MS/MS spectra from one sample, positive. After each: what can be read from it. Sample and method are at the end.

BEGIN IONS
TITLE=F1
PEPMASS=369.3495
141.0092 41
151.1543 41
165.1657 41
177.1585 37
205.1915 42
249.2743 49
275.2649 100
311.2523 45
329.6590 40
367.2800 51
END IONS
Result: Ion formula probably C27H45+. This scan alone may not settle the call. tR 7.2 min.

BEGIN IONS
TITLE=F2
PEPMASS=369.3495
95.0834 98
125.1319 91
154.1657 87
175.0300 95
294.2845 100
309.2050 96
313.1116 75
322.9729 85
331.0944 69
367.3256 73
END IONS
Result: Ion formula probably C27H45+. This scan alone may not settle the call. tR 7.2 min.

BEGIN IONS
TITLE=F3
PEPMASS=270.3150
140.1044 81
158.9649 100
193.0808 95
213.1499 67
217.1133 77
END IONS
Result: Ion formula probably C18H40N+. tR 8.9 min.

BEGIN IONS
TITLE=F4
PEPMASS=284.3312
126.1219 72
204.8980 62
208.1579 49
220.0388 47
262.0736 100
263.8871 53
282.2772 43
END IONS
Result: Ion formula probably C19H42N+. tR 10.3 min.

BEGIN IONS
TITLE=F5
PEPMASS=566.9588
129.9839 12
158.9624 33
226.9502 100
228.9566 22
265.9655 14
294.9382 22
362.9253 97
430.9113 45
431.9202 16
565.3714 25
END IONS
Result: Reads as inorganic or metal-containing ion. This scan alone may not settle the call. (p = 0.72). tR 10.8 min.

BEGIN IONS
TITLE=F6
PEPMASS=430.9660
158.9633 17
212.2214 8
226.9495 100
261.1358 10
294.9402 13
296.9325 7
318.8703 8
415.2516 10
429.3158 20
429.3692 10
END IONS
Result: Reads as inorganic or metal-containing ion. This scan alone may not settle the call. (p = 0.58). tR 10.9 min.

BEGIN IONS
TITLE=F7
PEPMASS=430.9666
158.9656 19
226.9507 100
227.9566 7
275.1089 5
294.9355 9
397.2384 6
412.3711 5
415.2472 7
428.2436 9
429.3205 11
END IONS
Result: Reads as inorganic or metal-containing ion. This scan alone may not settle the call. (p = 0.73). tR 10.9 min.

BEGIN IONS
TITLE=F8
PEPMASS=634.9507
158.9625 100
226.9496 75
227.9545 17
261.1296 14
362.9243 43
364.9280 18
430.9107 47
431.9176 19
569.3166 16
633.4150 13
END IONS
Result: Reads as inorganic or metal-containing ion. This scan alone may not settle the call. (p = 0.68). tR 11.7 min.

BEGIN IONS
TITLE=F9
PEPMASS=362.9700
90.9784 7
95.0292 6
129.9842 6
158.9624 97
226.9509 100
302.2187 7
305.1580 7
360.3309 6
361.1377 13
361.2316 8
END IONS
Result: Reads as inorganic or metal-containing ion. (p = 0.80). tR 12.5 min.

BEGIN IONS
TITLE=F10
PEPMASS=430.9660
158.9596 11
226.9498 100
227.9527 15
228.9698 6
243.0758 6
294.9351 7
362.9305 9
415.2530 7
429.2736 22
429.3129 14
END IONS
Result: Reads as inorganic or metal-containing ion. (p = 0.80). tR 12.5 min.

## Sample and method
Source: Cyanobacteria
Instrument: maXis
Preparation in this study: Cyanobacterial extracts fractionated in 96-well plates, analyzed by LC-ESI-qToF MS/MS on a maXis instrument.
Sample: method: LC-ESI-qToF MS/MS, maXis
Dataset: Cyanobacteria
